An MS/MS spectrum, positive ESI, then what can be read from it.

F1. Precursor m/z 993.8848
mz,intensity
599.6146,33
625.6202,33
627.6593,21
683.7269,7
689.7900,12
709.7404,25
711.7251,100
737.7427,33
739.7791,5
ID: Ion formula probably C63H118NaO6+. RT = 1797 s.
Peak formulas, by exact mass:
  m/z 711.7251 C46H95O4+
  m/z 737.7427 C48H97O4+

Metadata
Organism: Homo sapiens
Mass spectrometer: LTQ Orbitrap Velos
Time: 48 h
Strain: HEK293T
Material: cells
Data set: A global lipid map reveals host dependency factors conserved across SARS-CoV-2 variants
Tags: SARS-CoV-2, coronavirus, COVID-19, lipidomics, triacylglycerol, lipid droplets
